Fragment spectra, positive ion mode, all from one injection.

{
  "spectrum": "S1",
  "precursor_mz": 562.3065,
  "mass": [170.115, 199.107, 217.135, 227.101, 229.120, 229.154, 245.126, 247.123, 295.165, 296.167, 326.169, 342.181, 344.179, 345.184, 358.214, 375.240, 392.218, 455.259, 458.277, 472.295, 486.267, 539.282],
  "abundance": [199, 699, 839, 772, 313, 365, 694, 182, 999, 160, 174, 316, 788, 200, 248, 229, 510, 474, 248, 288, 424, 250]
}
No annotation. Eluted at 7.5 min.

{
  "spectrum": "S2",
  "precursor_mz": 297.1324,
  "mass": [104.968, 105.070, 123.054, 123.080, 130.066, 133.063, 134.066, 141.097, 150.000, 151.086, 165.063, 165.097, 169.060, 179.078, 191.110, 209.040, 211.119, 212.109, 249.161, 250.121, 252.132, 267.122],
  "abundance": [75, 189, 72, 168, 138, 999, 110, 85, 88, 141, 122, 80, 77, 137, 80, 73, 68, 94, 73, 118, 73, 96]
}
Assigned ions: 267.122 C14H19O5+, 123.080 C8H11O+, 105.070 C8H9+. Tentative composition C15H21O6+. Eluted at 7.3 min.

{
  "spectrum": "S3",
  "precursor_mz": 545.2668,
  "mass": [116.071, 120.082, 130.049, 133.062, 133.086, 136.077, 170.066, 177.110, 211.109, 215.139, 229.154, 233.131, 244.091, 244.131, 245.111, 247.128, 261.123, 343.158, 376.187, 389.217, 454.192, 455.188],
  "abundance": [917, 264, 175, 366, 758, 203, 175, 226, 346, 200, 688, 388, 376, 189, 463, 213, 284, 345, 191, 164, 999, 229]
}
By mass alone: 133.086 C6H13O3+, 130.049 C5H8NO3+, 116.071 C5H10NO2+. Commonly read as 133.086 (polyethylene glycol unit), though other structures fit. Eluted at 7.3 min.

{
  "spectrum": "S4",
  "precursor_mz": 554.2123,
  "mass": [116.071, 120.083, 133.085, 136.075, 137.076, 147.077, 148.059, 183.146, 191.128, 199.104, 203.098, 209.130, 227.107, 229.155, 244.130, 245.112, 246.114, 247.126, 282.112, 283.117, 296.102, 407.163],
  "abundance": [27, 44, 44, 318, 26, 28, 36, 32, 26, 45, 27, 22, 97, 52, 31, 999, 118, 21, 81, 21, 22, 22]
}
Tentative composition C28H32N3O9+. A better scan would help confirm this. Confidence 0.73. Eluted at 7.1 min.

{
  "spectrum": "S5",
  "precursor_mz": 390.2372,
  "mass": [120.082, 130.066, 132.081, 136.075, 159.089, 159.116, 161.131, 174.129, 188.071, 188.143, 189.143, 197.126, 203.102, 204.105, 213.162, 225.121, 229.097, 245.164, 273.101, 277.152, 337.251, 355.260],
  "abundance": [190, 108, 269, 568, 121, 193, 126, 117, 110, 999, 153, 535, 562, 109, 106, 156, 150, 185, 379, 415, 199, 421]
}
Tentative composition C21H32N3O4+. A better scan would help confirm this. Confidence 0.76. Eluted at 6.9 min.

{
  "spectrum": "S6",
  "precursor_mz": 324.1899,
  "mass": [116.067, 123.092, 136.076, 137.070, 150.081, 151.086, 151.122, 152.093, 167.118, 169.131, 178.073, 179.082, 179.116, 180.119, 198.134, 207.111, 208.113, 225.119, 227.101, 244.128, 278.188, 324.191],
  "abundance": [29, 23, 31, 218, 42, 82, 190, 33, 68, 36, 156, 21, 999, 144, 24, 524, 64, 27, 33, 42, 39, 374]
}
The ion is C16H26N3O4+. A better scan would help confirm this. Eluted at 6.9 min.

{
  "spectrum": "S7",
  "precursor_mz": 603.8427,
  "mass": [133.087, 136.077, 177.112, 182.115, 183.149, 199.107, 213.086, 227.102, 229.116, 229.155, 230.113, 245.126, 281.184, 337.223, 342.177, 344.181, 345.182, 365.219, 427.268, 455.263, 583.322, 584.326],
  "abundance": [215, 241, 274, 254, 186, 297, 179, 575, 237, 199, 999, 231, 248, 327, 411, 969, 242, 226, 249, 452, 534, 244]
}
No annotation. Eluted at 7.1 min.

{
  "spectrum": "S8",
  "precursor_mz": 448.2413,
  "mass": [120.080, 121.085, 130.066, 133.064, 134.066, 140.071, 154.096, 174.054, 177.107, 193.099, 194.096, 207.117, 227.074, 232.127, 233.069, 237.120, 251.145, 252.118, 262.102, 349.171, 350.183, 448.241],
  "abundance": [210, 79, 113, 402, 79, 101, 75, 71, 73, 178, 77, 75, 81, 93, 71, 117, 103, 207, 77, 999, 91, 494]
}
Tentative composition C21H35N3NaO6+. This ion alone may not settle the call. Confidence 0.69. Eluted at 7.3 min.

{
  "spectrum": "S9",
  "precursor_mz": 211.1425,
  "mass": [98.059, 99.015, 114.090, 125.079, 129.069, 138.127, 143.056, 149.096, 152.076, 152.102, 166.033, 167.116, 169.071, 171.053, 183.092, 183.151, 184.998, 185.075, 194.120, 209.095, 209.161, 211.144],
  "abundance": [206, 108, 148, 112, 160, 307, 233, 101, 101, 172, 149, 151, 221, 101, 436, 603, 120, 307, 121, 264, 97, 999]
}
Tentative composition C11H19N2O2+. A better scan would help confirm this. Eluted at 6.9 min.

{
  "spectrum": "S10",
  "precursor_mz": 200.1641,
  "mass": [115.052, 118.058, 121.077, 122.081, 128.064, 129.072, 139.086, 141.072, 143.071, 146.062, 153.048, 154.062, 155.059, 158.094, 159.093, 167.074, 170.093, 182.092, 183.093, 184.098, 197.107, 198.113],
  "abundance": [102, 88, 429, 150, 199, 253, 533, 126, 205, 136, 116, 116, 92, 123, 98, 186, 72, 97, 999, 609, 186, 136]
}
Tentative composition C11H22NO2+. Possibly formed in the source. Eluted at 7.1 min.

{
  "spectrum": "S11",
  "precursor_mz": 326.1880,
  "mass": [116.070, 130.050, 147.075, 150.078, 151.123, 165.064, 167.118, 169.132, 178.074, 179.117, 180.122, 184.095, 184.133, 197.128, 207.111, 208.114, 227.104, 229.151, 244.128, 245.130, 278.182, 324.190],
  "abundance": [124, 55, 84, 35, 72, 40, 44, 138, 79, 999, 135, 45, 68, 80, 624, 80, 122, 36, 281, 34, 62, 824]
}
By mass alone: 151.123 C9H15N2+, 116.070 C5H10NO2+. Eluted at 6.9 min.

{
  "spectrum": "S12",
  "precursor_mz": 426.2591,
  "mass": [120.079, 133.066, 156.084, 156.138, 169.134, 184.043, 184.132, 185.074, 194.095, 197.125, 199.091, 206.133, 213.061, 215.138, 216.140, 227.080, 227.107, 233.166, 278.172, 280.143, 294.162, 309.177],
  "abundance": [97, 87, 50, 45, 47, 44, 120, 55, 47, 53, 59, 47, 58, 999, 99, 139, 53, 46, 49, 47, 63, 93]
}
Tentative composition C21H36N3O6+. A better scan would help confirm this. Confidence 0.69. Eluted at 7.2 min.

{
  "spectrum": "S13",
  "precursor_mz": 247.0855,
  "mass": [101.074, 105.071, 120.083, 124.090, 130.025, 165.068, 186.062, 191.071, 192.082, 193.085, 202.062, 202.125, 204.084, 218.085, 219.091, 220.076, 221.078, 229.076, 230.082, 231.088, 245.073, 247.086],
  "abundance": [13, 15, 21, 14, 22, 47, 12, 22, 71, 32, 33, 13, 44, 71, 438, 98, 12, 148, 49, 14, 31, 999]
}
Ion C16H11N2O+, likely [M+H]+ of C16H10N2O; structure open. A better scan would help confirm this. Confidence 0.90. Eluted at 7.2 min.

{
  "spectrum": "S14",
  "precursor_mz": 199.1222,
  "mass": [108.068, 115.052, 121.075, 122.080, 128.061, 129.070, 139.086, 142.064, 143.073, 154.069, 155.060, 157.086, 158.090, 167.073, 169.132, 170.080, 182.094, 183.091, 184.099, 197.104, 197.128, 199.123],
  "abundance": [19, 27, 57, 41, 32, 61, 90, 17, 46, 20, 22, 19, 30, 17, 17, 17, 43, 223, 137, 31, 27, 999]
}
Ion C13H15N2+, likely [M+H]+ of C13H14N2; structure open. A better scan would help confirm this. Confidence 0.83. Eluted at 7.1 min.

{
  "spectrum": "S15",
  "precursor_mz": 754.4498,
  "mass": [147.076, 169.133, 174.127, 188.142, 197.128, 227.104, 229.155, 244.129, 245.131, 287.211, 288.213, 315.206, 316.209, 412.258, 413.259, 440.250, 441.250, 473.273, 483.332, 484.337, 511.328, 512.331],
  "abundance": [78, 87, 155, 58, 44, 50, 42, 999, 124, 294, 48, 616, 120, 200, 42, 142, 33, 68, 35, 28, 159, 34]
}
By mass alone: 174.127 C12H16N+, 169.133 C9H17N2O+, 147.076 C5H11N2O3+. Eluted at 7.3 min.

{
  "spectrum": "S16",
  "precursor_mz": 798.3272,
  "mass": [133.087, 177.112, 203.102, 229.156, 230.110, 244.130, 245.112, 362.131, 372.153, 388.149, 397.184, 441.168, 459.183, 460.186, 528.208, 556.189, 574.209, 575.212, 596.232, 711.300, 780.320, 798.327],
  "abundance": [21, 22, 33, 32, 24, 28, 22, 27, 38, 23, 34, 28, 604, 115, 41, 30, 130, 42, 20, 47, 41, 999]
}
Ion C35H49N7NaO13+, likely [M+Na]+ of C35H49N7O13; structure open. This ion alone may not settle the call. Confidence 0.86. Eluted at 7.0 min.

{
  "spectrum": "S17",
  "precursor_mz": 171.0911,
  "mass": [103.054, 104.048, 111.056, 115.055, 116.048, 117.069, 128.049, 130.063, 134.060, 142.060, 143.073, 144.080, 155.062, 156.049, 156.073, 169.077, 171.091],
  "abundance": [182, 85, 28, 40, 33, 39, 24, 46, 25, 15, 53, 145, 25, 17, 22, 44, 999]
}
Ion C11H11N2+, likely [M+H]+ of C11H10N2; structure open. A better scan would help confirm this. Confidence 0.85. Eluted at 7.1 min.

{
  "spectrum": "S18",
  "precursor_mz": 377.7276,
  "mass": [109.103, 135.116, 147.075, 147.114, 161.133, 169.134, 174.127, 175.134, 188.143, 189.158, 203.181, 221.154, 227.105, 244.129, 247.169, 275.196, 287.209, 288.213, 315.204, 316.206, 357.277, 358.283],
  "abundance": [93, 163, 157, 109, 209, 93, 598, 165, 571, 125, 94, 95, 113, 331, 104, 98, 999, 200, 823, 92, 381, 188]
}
By mass alone: 174.127 C12H16N+, 169.134 C9H17N2O+, 147.075 C5H11N2O3+, 135.116 C10H15+. Eluted at 7.3 min.

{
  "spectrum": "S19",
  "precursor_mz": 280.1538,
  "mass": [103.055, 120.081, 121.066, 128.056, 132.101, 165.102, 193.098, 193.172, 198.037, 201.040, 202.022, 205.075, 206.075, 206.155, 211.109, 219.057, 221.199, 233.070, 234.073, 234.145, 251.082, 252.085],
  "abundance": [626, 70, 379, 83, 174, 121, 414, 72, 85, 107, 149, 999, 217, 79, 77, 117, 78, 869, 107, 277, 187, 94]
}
Peaks explained: 132.101 C6H14NO2+, 120.081 C8H10N+, 103.055 C8H7+. Tentative composition C15H22NO4+. Eluted at 7.2 min.

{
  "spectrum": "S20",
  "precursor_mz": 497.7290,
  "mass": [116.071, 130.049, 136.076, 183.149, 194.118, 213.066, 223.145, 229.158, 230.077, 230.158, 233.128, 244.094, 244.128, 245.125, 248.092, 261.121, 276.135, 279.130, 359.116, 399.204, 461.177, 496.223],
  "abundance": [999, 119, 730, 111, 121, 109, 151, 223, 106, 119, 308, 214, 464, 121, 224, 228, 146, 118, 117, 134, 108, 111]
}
By mass alone: 136.076 C8H10NO+, 116.071 C5H10NO2+. Commonly read as 136.076 (tyrosine immonium), though other structures fit. Eluted at 7.3 min.

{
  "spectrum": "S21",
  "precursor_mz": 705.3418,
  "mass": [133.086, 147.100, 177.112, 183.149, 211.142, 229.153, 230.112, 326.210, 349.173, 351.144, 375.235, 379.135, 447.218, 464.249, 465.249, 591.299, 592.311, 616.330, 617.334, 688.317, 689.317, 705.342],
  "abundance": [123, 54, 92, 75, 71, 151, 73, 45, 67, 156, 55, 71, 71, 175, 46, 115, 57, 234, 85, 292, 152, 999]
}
Mass differences fit NH3 to 688.317. By mass alone: 133.086 C6H13O3+. Commonly read as 133.086 (polyethylene glycol unit), though other structures fit. Eluted at 6.9 min.

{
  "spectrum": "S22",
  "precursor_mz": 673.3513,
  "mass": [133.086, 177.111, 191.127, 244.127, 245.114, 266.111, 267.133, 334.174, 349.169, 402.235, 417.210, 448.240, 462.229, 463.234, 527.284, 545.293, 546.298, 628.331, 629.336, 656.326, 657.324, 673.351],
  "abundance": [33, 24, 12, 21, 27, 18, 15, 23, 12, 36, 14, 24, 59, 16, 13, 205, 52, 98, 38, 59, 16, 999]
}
Peaks explained: 656.326 C31H47N5NaO9+, 628.331 C30H47N5NaO8+, 334.174 C15H25N3NaO4+, 266.111 C10H17N3NaO4+. Ion C31H50N6NaO9+, likely [M+Na]+ of C31H50N6O9; structure open. Confidence 0.77. Eluted at 6.9 min.

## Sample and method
Species: Cutibacterium acnes
Acquired on: maXis
Preparation in this study: Supernatant adsorbed on XAD16 resin (4 h shaking), eluted with methanol, freeze-dried, resuspended; UPLC C18 (Kinetex 50x2.1 mm), maXis Q-TOF, ESI positive.
Sample: treatment: monoculture; strain: KPA171202; material: culture supernatant XAD16 extract; method: C18 reversed phase, ESI positive, maXis Q-TOF; setting: anaerobic culture; medium: BHI liquid medium
Data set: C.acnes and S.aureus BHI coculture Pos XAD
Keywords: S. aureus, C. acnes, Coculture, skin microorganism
